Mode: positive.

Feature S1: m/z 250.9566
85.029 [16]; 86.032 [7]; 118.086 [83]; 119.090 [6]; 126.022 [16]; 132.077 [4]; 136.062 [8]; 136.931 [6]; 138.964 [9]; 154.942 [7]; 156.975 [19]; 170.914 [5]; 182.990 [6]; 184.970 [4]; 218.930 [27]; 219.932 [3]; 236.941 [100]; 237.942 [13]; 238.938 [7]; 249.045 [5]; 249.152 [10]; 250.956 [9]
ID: Mass differences fit CH4O to 218.930. No confident formula. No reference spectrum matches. Eluted at 0.3 min.

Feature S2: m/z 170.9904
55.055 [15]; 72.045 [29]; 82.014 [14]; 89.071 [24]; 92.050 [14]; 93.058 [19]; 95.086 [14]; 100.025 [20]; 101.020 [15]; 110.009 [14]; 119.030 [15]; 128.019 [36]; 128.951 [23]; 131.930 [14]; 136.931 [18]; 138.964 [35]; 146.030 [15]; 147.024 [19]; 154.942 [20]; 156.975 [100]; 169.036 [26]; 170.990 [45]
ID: Mass differences fit CH4O to 138.964. No confident formula. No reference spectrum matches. Eluted at 0.3 min.

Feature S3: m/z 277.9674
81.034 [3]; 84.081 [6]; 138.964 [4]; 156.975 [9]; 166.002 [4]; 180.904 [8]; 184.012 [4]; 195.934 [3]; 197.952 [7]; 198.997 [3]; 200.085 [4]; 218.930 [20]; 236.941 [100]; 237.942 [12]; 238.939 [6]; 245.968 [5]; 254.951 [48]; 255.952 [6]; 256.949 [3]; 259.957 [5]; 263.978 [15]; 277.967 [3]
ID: Reads as inorganic or metal-containing ion. Confidence 0.65. Eluted at 0.3 min.

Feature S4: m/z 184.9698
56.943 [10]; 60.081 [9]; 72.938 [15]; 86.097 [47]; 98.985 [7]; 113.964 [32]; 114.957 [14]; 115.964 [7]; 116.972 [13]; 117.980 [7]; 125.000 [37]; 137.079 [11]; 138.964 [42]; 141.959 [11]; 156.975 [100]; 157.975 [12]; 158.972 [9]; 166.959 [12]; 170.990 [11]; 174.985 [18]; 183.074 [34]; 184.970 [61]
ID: Mass differences fit H2O to 166.959, CO to 156.975, CH2O2 to 138.964. No confident formula. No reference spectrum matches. Eluted at 0.3 min.

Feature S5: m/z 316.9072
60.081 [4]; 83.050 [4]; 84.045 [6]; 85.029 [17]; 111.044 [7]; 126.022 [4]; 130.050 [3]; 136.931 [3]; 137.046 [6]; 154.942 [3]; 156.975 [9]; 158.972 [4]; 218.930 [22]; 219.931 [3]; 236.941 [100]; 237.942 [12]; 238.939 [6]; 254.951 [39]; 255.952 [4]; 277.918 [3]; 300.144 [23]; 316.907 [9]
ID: Mass differences fit HPO3 to 236.941, H3PO4 to 218.930. Fragments with one fitting formula: 111.044 C6H7O2+, 85.029 C4H5O2+, 84.045 C4H6NO+. Often a marker: 85.029 (the acylcarnitine marker); isomers are possible. No confident formula. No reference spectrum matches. Eluted at 0.3 min.

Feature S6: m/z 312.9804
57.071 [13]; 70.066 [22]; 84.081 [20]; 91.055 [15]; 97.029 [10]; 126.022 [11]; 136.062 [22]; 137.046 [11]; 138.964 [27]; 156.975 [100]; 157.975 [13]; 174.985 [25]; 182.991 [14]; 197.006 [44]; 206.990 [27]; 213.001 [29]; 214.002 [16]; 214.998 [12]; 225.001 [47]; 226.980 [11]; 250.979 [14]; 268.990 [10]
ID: Fragments with one fitting formula: 97.029 C5H5O2+, 91.055 C7H7+, 84.081 C5H10N+, 70.066 C4H8N+, 57.071 C4H9+. Often a marker: 84.081 (lysine or pipecolate immonium), 70.066 (proline immonium); isomers are possible. No confident formula. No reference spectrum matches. Eluted at 0.4 min.

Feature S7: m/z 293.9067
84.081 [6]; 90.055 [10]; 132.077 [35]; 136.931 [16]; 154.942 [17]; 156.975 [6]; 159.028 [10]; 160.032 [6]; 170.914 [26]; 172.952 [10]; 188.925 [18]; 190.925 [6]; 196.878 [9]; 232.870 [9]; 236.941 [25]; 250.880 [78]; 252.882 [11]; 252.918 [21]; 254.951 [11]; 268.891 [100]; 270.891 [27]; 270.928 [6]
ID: Reads as inorganic or metal-containing ion. Confidence 0.65. Eluted at 0.4 min.

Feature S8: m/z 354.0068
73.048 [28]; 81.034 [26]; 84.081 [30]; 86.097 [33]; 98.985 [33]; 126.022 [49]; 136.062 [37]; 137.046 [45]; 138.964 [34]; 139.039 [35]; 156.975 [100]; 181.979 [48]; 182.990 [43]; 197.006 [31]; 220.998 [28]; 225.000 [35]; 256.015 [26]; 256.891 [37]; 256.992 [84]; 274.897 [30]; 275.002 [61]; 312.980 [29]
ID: Fragments with one fitting formula: 137.046 C5H5N4O+, 86.097 C5H12N+, 84.081 C5H10N+, 81.034 C5H5O+. Often a marker: 86.097 (leucine or isoleucine immonium), 84.081 (lysine or pipecolate immonium); isomers are possible. No confident formula. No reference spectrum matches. Eluted at 0.4 min.

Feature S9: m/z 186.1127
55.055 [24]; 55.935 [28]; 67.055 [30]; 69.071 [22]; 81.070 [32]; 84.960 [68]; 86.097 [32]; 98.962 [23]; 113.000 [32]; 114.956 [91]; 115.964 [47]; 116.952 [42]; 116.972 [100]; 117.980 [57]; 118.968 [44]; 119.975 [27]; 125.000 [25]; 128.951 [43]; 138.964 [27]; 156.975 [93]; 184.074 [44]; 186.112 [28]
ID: Fragments with one fitting formula: 86.097 C5H12N+, 81.070 C6H9+, 69.071 C5H9+, 67.055 C5H7+, 55.055 C4H7+. No confident formula. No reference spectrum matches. Eluted at 0.5 min.

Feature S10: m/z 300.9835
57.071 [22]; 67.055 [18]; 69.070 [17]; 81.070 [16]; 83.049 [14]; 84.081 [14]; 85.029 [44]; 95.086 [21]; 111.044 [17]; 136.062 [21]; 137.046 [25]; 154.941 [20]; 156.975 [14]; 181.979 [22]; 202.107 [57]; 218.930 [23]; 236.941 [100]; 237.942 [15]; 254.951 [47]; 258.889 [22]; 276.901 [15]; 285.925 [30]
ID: Fragments with one fitting formula: 95.086 C7H11+, 85.029 C4H5O2+, 84.081 C5H10N+, 83.049 C5H7O+, 81.070 C6H9+, 69.070 C5H9+, 67.055 C5H7+, 57.071 C4H9+. No confident formula. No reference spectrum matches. Eluted at 0.5 min.

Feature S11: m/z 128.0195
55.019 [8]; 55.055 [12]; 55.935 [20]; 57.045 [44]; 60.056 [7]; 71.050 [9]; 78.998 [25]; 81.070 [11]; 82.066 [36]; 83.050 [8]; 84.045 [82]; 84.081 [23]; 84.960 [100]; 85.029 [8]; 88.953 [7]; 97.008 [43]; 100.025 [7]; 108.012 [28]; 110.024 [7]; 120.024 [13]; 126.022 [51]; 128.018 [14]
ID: Fragments with one fitting formula: 57.045 C2H5N2+. No confident formula. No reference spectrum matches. Eluted at 0.8 min.

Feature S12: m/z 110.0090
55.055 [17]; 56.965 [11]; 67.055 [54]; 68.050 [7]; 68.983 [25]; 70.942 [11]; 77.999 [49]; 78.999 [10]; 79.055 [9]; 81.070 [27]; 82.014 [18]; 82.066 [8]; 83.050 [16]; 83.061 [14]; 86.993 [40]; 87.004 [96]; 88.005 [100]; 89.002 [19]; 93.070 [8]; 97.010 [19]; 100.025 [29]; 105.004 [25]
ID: Mass differences fit CO to 82.014. No confident formula. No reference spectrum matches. Eluted at 0.8 min.

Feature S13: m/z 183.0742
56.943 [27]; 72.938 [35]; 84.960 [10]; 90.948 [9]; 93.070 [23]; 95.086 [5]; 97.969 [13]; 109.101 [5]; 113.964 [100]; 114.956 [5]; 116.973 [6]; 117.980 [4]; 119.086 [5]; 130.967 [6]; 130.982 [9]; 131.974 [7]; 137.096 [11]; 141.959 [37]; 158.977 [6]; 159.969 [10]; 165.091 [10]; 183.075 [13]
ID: Reads as inorganic or metal-containing ion. Confidence 0.80. Eluted at 1.7 min.

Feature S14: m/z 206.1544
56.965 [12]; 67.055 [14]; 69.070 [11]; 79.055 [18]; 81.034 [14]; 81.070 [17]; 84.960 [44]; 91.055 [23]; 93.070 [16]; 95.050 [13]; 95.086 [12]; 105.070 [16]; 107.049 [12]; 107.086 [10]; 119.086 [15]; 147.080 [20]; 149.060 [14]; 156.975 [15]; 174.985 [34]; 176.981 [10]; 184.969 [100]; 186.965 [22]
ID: Tentative composition C13H20NO+. The call may need more than this one scan. Some main peaks are unassigned, so the spectrum may be mixed. Eluted at 2.1 min.

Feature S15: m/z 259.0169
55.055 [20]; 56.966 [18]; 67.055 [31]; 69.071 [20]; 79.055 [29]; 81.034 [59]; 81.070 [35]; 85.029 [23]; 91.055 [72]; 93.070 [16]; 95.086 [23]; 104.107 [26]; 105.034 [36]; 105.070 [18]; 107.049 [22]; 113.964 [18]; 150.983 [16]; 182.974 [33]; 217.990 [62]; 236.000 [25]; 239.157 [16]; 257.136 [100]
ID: Fragments with one fitting formula: 55.055 C4H7+. No confident formula. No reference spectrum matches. Eluted at 2.3 min.

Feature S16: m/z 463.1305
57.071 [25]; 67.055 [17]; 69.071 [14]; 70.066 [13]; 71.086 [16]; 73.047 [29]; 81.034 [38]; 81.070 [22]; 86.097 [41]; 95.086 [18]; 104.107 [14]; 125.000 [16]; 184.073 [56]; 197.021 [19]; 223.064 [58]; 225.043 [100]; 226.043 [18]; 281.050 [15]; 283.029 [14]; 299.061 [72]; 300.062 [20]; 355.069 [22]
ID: Fragments with one fitting formula: 104.107 C5H14NO+, 95.086 C7H11+, 86.097 C5H12N+, 81.070 C6H9+, 81.034 C5H5O+, 71.086 C5H11+, 70.066 C4H8N+, 69.071 C5H9+, 67.055 C5H7+, 57.071 C4H9+. No confident formula. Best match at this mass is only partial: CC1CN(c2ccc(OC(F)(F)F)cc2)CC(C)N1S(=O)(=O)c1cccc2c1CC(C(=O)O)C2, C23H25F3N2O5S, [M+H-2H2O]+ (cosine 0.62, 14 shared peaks). Eluted at 3.2 min.

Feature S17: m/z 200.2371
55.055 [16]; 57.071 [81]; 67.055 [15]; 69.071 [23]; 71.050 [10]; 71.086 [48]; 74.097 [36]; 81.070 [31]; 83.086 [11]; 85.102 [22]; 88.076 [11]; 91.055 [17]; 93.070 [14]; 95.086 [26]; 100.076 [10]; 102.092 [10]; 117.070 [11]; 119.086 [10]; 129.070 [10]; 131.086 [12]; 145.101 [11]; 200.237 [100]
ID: Composition C13H30N+; not identified further. Eluted at 3.3 min.

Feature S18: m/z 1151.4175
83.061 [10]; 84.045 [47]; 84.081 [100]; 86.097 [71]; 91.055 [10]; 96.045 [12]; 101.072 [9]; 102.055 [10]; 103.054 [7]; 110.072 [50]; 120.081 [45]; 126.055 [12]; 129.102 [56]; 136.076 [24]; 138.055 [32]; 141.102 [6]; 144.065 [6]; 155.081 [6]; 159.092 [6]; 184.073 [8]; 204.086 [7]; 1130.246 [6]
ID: Fragments with one fitting formula: 159.092 C10H11N2+, 144.065 C6H10NO3+, 120.081 C8H10N+, 110.072 C5H8N3+, 103.054 C8H7+, 102.055 C4H8NO2+, 101.072 C4H9N2O+, 96.045 C5H6NO+, 91.055 C7H7+, 86.097 C5H12N+, 84.081 C5H10N+, 84.045 C4H6NO+, 83.061 C4H7N2+. Often a marker: 120.081 (phenylalanine immonium), 110.072 (histidine immonium), 84.081 (lysine or pipecolate immonium); isomers are possible. No confident formula. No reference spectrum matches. Eluted at 5.9 min.

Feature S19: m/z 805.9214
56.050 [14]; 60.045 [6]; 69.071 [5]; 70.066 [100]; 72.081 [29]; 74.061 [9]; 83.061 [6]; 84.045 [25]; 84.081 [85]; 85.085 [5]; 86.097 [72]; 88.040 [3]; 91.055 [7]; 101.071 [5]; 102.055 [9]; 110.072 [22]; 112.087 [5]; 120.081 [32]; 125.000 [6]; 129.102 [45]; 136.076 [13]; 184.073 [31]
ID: Fragments with one fitting formula: 136.076 C8H10NO+, 120.081 C8H10N+, 110.072 C5H8N3+, 102.055 C4H8NO2+, 101.071 C4H9N2O+, 91.055 C7H7+, 86.097 C5H12N+, 84.081 C5H10N+, 84.045 C4H6NO+, 83.061 C4H7N2+, 74.061 C3H8NO+, 72.081 C4H10N+, 70.066 C4H8N+, 69.071 C5H9+, 60.045 C2H6NO+, 56.050 C3H6N+. Often a marker: 120.081 (phenylalanine immonium), 110.072 (histidine immonium), 84.081 (lysine or pipecolate immonium); isomers are possible. No confident formula. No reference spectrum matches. Eluted at 6.0 min.

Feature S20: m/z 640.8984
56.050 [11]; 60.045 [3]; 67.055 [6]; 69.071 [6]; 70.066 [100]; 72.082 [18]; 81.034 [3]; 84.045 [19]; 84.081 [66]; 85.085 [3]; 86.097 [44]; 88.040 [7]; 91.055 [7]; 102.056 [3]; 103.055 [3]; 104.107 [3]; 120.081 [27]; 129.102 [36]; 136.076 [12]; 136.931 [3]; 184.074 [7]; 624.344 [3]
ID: Fragments with one fitting formula: 120.081 C8H10N+, 91.055 C7H7+, 88.040 C3H6NO2+, 86.097 C5H12N+, 84.081 C5H10N+, 84.045 C4H6NO+, 72.082 C4H10N+, 70.066 C4H8N+, 69.071 C5H9+, 67.055 C5H7+, 56.050 C3H6N+. Often a marker: 120.081 (phenylalanine immonium), 84.081 (lysine or pipecolate immonium), 84.045 (glutamate or glutamine fragment); isomers are possible. No confident formula. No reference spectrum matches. Eluted at 6.0 min.

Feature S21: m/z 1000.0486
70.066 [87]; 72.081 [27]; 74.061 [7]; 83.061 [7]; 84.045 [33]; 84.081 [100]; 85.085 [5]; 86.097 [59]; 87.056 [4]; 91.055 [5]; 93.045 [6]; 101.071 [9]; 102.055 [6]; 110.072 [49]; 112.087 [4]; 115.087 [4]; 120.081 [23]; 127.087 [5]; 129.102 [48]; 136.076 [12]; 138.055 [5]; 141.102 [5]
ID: Fragments with one fitting formula: 136.076 C8H10NO+, 120.081 C8H10N+, 110.072 C5H8N3+, 102.055 C4H8NO2+, 101.071 C4H9N2O+, 93.045 C5H5N2+, 91.055 C7H7+, 86.097 C5H12N+, 84.081 C5H10N+, 84.045 C4H6NO+, 83.061 C4H7N2+, 74.061 C3H8NO+, 72.081 C4H10N+, 70.066 C4H8N+. Often a marker: 120.081 (phenylalanine immonium), 110.072 (histidine immonium), 84.081 (lysine or pipecolate immonium); isomers are possible. No confident formula. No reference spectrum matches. Eluted at 6.0 min.

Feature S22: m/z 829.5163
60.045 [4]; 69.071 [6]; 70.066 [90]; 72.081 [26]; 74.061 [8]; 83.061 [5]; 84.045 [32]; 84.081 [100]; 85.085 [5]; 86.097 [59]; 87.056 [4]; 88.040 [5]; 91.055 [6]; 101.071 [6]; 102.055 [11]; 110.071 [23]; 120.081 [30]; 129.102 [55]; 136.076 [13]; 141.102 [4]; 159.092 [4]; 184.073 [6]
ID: Fragments with one fitting formula: 120.081 C8H10N+, 110.071 C5H8N3+, 102.055 C4H8NO2+, 101.071 C4H9N2O+, 91.055 C7H7+, 86.097 C5H12N+, 84.081 C5H10N+, 84.045 C4H6NO+, 83.061 C4H7N2+, 74.061 C3H8NO+, 72.081 C4H10N+, 70.066 C4H8N+, 69.071 C5H9+. Often a marker: 120.081 (phenylalanine immonium), 110.071 (histidine immonium), 84.081 (lysine or pipecolate immonium); isomers are possible. No confident formula. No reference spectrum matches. Eluted at 6.0 min.

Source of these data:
Organism or sample type: Mus musculus
Mass spectrometer: Q Exactive
Sample: extract: methanol-water (1:1); latitude and longitude as deposited: 35.19 N, 97.44 W; material: heart slices; method: C8 column, positive mode, Q Exactive
Dataset: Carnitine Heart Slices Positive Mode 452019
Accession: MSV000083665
